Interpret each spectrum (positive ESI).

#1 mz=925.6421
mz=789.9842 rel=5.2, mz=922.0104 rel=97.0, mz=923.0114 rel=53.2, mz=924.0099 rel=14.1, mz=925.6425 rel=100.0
Ion formula C46H94NaO16+; adduct and structure open. Another ion of the same compound would help confirm this. Much of the strong signal is not assigned to this ion. tR 631 s.

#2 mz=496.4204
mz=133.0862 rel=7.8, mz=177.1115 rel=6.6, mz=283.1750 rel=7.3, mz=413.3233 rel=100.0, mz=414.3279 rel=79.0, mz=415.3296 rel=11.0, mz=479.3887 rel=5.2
Ion formula C26H58NO7+; adduct and structure open. Much of the strong signal is not assigned to this ion. tR 598 s.

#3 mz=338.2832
mz=106.0666 rel=2.0 ann=C7H8N+, mz=134.0964 rel=34.1 ann=C9H12N+, mz=135.0993 rel=3.4, mz=266.1883 rel=5.2 ann=C19H24N+ loss of C5H12, mz=267.1978 rel=6.8, mz=338.2837 rel=100.0 ann=precursor
Likely CC(C)(C)CC(C)(C)c1ccc(Nc2ccc(C(C)(C)C)cc2)cc1 (C24H35N, [M+H]+). Class: Benzene and substituted derivatives. Confidence 0.75. tR 672 s.
Chance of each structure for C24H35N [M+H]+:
CC(C)(C)CC(C)(C)c1ccc(Nc2ccc(C(C)(C)C)cc2)cc1 0.75
something else 0.25

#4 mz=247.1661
mz=107.0597 rel=13.6 ann=C6H7N2+ loss of C6H12N4, mz=124.0872 rel=100.0 ann=C6H10N3+ loss of C6H9N3, mz=125.0902 rel=8.5, mz=148.0865 rel=38.2 ann=C8H10N3+ loss of C4H9N3, mz=149.0878 rel=4.1, mz=165.1132 rel=14.8 ann=C8H13N4+ loss of C4H6N2, mz=189.1132 rel=5.8 ann=C10H13N4+ loss of C2H6N2
Best ion formula, uncertain: C12H19N6+. Confidence 0.74. tR 854 s.

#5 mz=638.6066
mz=283.2621 rel=100.0 ann=C18H35O2+, mz=284.2657 rel=25.5, mz=311.2933 rel=94.7 ann=C20H39O2+, mz=312.2961 rel=26.4, mz=638.6061 rel=33.7 ann=precursor
Best ion formula, uncertain: C40H80NO4+. Confidence 0.85. tR 813 s.

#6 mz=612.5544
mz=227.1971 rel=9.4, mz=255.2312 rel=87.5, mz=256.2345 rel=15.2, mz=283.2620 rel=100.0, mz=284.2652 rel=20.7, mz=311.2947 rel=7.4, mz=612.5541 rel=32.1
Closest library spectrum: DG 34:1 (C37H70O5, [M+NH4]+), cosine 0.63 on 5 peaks; too weak to name it. tR 686 s.

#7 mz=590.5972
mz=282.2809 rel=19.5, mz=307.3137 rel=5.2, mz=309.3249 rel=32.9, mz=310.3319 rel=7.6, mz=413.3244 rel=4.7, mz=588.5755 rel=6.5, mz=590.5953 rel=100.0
Formula candidates: C38H76N3O+, score 0.62. The first would be C38H75N3O as [M+H]+. If C38H76N3O+: fragment formulas: 309.3249 C20H41N2+, 307.3137 C20H39N2+, 282.2809 C18H36NO+. tR 713 s.

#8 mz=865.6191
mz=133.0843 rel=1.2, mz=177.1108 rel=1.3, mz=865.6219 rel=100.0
Best ion formula, uncertain: C44H90NaO14+. Another ion of the same compound would help confirm this. Confidence 0.72. tR 683 s.

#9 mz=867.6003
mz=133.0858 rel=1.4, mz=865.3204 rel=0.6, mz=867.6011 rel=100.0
[M+Na]+ of C43H88O15; a weak lead is CCCCCCCCCCCCCCCOCCOCCOCCOCCOCCOCCOCCOCCOCCOCCOCCOCCOCCOCCO or something close to it. A better scan would help confirm this. Confidence 0.52. tR 606 s.
Chance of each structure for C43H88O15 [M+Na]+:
CCCCCCCCCCCCCCCOCCOCCOCCOCCOCCOCCOCCOCCOCCOCCOCCOCCOCCOCCO 0.52
something else 0.48

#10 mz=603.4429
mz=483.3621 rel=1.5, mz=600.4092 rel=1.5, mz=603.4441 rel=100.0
Ion C31H64NaO9+, likely [M+Na]+ of C31H64O9; structure open. A better scan would help confirm this. Confidence 0.77. tR 604 s.
Chance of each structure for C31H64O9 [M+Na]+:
CCCCCCCCCCCCCOCCOCCOCCOCCOCCOCCOCCOCCOCC 0.12
CCCCCCCCCCCCCCCOCCOCCOCCOCCOCCOCCOCCOCCO 0.04
CCCCCCCCCCCCOCC(C)OCC(C)OCC(C)OCCOCCOCCOCCOCCO 0.03
something else 0.81

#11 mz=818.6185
mz=117.0904 rel=17.0 ann=C6H13O2+, mz=133.0862 rel=100.0, mz=134.0885 rel=12.3, mz=141.1644 rel=12.4 ann=C10H21+, mz=155.1779 rel=12.3 ann=C11H23+, mz=175.0943 rel=13.9 ann=C8H15O4+, mz=177.1110 rel=76.4, mz=178.1150 rel=12.3, mz=211.2419 rel=18.4 ann=C15H31+, mz=221.1371 rel=24.2 ann=C10H21O5+, mz=265.1658 rel=17.8 ann=C12H25O6+, mz=299.2911 rel=26.8 ann=C19H39O2+, mz=309.1884 rel=11.9, mz=343.3221 rel=20.1 ann=C21H43O3+, mz=591.3566 rel=11.9 ann=C26H55O14+, mz=801.5931 rel=25.0 ann=C41H85O14+ loss of NH3, mz=802.6052 rel=13.6, mz=818.6130 rel=67.8 ann=precursor
[M+NH4]+ of C41H84O14; a weak lead is CCCCCCCCCCCCCCCOCCOCCOCCOCCOCCOCCOCCOCCOCCOCCOCCOCCOCCO or something close to it. Class: Organooxygen compounds. Confidence 0.51. tR 608 s.
Chance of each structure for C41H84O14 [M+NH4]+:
CCCCCCCCCCCCCCCOCCOCCOCCOCCOCCOCCOCCOCCOCCOCCOCCOCCOCCO 0.38
something else 0.62

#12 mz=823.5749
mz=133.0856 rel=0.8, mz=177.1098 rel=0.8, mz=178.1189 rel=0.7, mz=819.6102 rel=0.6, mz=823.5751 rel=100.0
Ion C41H84NaO14+, likely [M+Na]+ of C41H84O14; structure open. Class: Organooxygen compounds. Another ion of the same compound would help confirm this. Confidence 0.84. tR 609 s.

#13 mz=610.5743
mz=255.2314 rel=24.3 ann=C16H31O2+, mz=256.2334 rel=5.4, mz=269.2445 rel=5.6 ann=C17H33O2+, mz=283.2619 rel=100.0 ann=C18H35O2+, mz=284.2666 rel=20.2, mz=311.2920 rel=21.1 ann=C20H39O2+, mz=312.2985 rel=4.7, mz=610.5731 rel=22.8 ann=precursor
Best ion formula, uncertain: C38H76NO4+. Confidence 0.82. tR 721 s.
Chance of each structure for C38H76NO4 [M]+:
bis(2-hexadecanoyloxyethyl)-dimethylazanium, CCCCCCCCCCCCCCCC(=O)OCC[N+](C)(C)CCOC(=O)CCCCCCCCCCCCCCC 0.36
something else 0.64

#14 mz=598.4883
mz=117.0907 rel=9.7 ann=C6H13O2+, mz=127.1489 rel=9.2 ann=C9H19+, mz=133.0856 rel=100.0, mz=177.1119 rel=81.7, mz=211.2411 rel=8.3 ann=C15H31+, mz=221.1371 rel=20.5, mz=239.1429 rel=8.8 ann=C17H19O+, mz=265.1590 rel=10.1, mz=283.1765 rel=8.6 ann=C12H27O7+, mz=299.2937 rel=19.0 ann=C19H39O2+, mz=311.2923 rel=9.7 ann=C20H39O2+, mz=327.2015 rel=13.5 ann=C14H31O8+, mz=343.3215 rel=9.7, mz=371.2288 rel=19.7 ann=C16H35O9+, mz=537.4365 rel=10.6 ann=C29H61O8+ loss of C2H7NO, mz=581.4603 rel=24.3 ann=C31H65O9+ loss of NH3, mz=582.4633 rel=12.6 ann=C30H64NO9+ loss of CH4, mz=598.4892 rel=11.7 ann=precursor
[M+NH4]+ of C31H64O9; a weak lead is CCCCCCCCCCCCCCCOCCOCCOCCOCCOCCOCCOCCOCCO or something close to it. Class: Organooxygen compounds. Confidence 0.51. tR 619 s.
Chance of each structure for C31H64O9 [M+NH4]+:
CCCCCCCCCCCCCCCOCCOCCOCCOCCOCCOCCOCCOCCO 0.41
something else 0.59

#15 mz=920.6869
mz=133.0865 rel=100.0, mz=177.1122 rel=38.6, mz=221.1360 rel=30.9 ann=C10H21O5+, mz=265.1594 rel=13.9 ann=C19H21O+, mz=313.3062 rel=17.6 ann=C20H41O2+, mz=677.9724 rel=16.7, mz=789.9858 rel=27.0, mz=903.6672 rel=19.7 ann=C46H95O16+ loss of NH3, mz=920.6870 rel=54.2 ann=precursor
Ion C46H98NO16+, likely [M+NH4]+ of C46H94O16; structure open. A better scan would help confirm this. Confidence 0.78. tR 630 s.
Chance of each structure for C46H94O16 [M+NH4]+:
CCCCCCCCCCCCCCCCOCCOCCOCCOCCOCCOCCOCCOCCOCCOCCOCCOCCOCCOCCOCCO 0.16
something else 0.84

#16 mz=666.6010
mz=281.2476 rel=8.0 ann=C18H33O2+, mz=283.2620 rel=100.0 ann=C18H35O2+, mz=284.2646 rel=19.2, mz=285.2639 rel=6.9, mz=309.2779 rel=89.2 ann=C20H37O2+, mz=310.2827 rel=16.5, mz=311.2920 rel=8.6 ann=C20H39O2+, mz=666.6013 rel=30.2 ann=precursor
Ion C41H80NO5+, likely [M]+ of C41H80NO5; structure open. Confidence 0.88. tR 721 s.
Chance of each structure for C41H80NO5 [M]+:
CCCCCCCCC=CCCCCCCCC(=O)OCC[N+](C)(CCO)CCOC(=O)CCCCCCCCCCCCCCC (in silico) 0.20
something else 0.80

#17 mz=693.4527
mz=125.0951 rel=1.7, mz=171.1009 rel=2.8, mz=189.1149 rel=1.9, mz=209.0817 rel=1.4 ann=C11H13O4+, mz=211.0922 rel=8.4 ann=C9H16NaO4+, mz=227.1252 rel=3.4, mz=249.1133 rel=1.3 ann=C14H17O4+, mz=437.2131 rel=7.2 ann=C21H34NaO8+, mz=438.2115 rel=1.9, mz=483.3664 rel=4.6, mz=484.3681 rel=1.8, mz=505.3493 rel=21.0, mz=506.3505 rel=8.2, mz=507.3529 rel=1.5, mz=691.4370 rel=5.0, mz=691.5048 rel=2.8, mz=691.9372 rel=1.6, mz=693.4532 rel=100.0 ann=precursor
Best ion formula, uncertain: C37H66NaO10+. tR 668 s.

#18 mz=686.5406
mz=117.0905 rel=7.3 ann=C6H13O2+, mz=133.0858 rel=100.0, mz=141.1638 rel=7.5 ann=C10H21+, mz=177.1114 rel=78.0, mz=178.1148 rel=13.1, mz=211.2397 rel=18.0 ann=C15H31+, mz=221.1371 rel=22.4 ann=C10H21O5+, mz=255.2686 rel=7.2 ann=C17H35O+, mz=265.1627 rel=16.6 ann=C12H25O6+, mz=299.2921 rel=15.1 ann=C19H39O2+, mz=343.3188 rel=9.7 ann=C21H43O3+, mz=459.2788 rel=19.2 ann=C20H43O11+, mz=650.4164 rel=20.3, mz=650.9196 rel=13.3, mz=651.4285 rel=7.7, mz=669.5127 rel=25.3 ann=C35H73O11+ loss of NH3, mz=670.5194 rel=12.6, mz=686.5378 rel=37.2 ann=precursor
Ion C35H76NO11+, likely [M+NH4]+ of C35H72O11; structure open. A better scan would help confirm this. Confidence 0.77. tR 614 s.
Chance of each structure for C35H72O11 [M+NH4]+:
CCCCCCCCCCCCCCCOCCOCCOCCOCCOCCOCCOCCOCCOCCOCCO 0.33
something else 0.67

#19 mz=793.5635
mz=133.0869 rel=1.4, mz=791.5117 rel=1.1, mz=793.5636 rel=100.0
[M+Na]+ of C40H82O13; a weak lead is CCCCCCCCCCCCCCCCOCCOCCOCCOCCOCCOCCOCCOCCOCCOCCOCCOCCO or something close to it. Another ion of the same compound would help confirm this. Confidence 0.51. tR 635 s.

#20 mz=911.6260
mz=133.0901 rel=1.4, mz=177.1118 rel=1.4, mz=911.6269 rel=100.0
Ion C45H92NaO16+, likely [M+Na]+ of C45H92O16; structure open. Another ion of the same compound would help confirm this. Confidence 0.89. tR 604 s.

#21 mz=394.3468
mz=134.0970 rel=19.6 ann=C9H12N+, mz=135.0986 rel=2.3, mz=322.2525 rel=2.6 ann=C23H32N+ loss of C5H12, mz=323.2592 rel=4.6, mz=394.3468 rel=100.0 ann=precursor
Likely DODPA, CC(C)(C)CC(C)(C)c1ccc(Nc2ccc(C(C)(C)CC(C)(C)C)cc2)cc1 (C28H43N, [M+H]+). Class: Benzene and substituted derivatives. Confidence 0.71. tR 730 s.
Chance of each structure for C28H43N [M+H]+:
DODPA, CC(C)(C)CC(C)(C)c1ccc(Nc2ccc(C(C)(C)CC(C)(C)C)cc2)cc1 0.71
CCCCCC(C)(C)c1ccc(Nc2ccc(C(C)(C)CCCCC)cc2)cc1 0.12
CCC(C)(C)C(C)(C)c1ccc(Nc2ccc(C(C)(C)C(C)(C)CC)cc2)cc1 0.04
something else 0.13

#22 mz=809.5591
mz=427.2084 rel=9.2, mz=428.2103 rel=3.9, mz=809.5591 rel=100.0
Ion C40H82NaO14+, likely [M+Na]+ of C40H82O14; structure open. Another ion of the same compound would help confirm this. Confidence 0.82. tR 583 s.

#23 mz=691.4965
mz=133.0861 rel=5.1, mz=144.0765 rel=2.2, mz=166.0882 rel=1.3, mz=177.1110 rel=3.0, mz=221.1348 rel=1.3 ann=C17H17+, mz=571.4205 rel=1.5, mz=689.4403 rel=1.3, mz=691.4969 rel=100.0 ann=precursor
Ion C35H72NaO11+, likely [M+Na]+ of C35H72O11; structure open. Another ion of the same compound would help confirm this. Confidence 0.77. tR 612 s.

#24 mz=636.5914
mz=255.2302 rel=7.6 ann=C16H31O2+, mz=281.2469 rel=5.8 ann=C18H33O2+, mz=283.2626 rel=100.0 ann=C18H35O2+, mz=284.2647 rel=7.7, mz=307.2631 rel=4.6 ann=C20H35O2+, mz=309.2771 rel=24.0 ann=C20H37O2+, mz=310.2831 rel=8.9, mz=311.2921 rel=11.5 ann=C20H39O2+, mz=636.5894 rel=16.9 ann=precursor
Ion C40H78NO4+, likely [M]+ of C40H78NO4; structure open. Class: Fatty Acyls. Confidence 0.86. tR 727 s.
Chance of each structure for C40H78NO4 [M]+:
CCCCCCCCC=CCCCCCCCC(=O)OCC[N+](C)(C)CCOC(=O)CCCCCCCCCCCCCCC (in silico) 0.21
something else 0.79

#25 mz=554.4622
mz=133.0860 rel=100.0, mz=134.0901 rel=11.5, mz=177.1122 rel=57.7, mz=178.1137 rel=7.6, mz=195.1203 rel=7.0 ann=C8H19O5+, mz=199.1677 rel=18.9 ann=C12H23O2+, mz=211.2402 rel=13.5 ann=C15H31+, mz=221.1368 rel=11.9, mz=223.0634 rel=10.0, mz=239.1491 rel=6.8 ann=C10H23O6+, mz=283.1745 rel=10.8 ann=C12H27O7+, mz=283.2611 rel=18.2 ann=C18H35O2+, mz=299.2921 rel=9.3 ann=C19H39O2+, mz=327.2013 rel=41.1 ann=C14H31O8+, mz=343.3189 rel=9.8, mz=355.0675 rel=7.5, mz=537.4311 rel=27.1 ann=C29H61O8+ loss of NH3, mz=538.4354 rel=7.1
[M+NH4]+ of C29H60O8; a weak lead is CCCCCCCCCCCCCCCOCCOCCOCCOCCOCCOCCOCCO or something close to it. Confidence 0.53. tR 621 s.
Chance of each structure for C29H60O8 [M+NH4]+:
CCCCCCCCCCCCCCCOCCOCCOCCOCCOCCOCCOCCO 0.53
something else 0.47

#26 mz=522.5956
mz=270.3138 rel=3.3 ann=C18H40N+, mz=298.3449 rel=2.9 ann=C20H44N+, mz=522.5959 rel=100.0 ann=precursor
Ion formula C36H76N+; adduct and structure open. Class: Organonitrogen compounds. Confidence 1.00. tR 787 s.

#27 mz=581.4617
mz=111.1181 rel=15.5 ann=C8H15+, mz=117.0918 rel=15.5 ann=C6H13O2+, mz=133.0856 rel=100.0, mz=144.0767 rel=50.0, mz=166.0895 rel=41.3, mz=177.1118 rel=53.4, mz=188.1028 rel=15.5, mz=210.1188 rel=16.9, mz=221.1367 rel=20.6, mz=282.2791 rel=41.8, mz=283.2610 rel=71.7 ann=C18H35O2+, mz=284.2657 rel=23.7, mz=289.1583 rel=17.7, mz=333.1869 rel=17.4, mz=343.3289 rel=19.3, mz=377.2133 rel=27.6, mz=421.2342 rel=20.8, mz=569.3204 rel=24.1
Best ion formula, uncertain: C31H65O9+. Confidence 0.69. tR 619 s.
Chance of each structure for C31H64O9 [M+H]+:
CCCCCCCCCCCCCCCOCCOCCOCCOCCOCCOCCOCCOCCO 0.49
something else 0.51

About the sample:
Source given for the study: Homo sapiens
Instrument: maXis
Material: child mattress dust
Health: no asthma
Title: Mattress Dust
Tags: asthma
Repository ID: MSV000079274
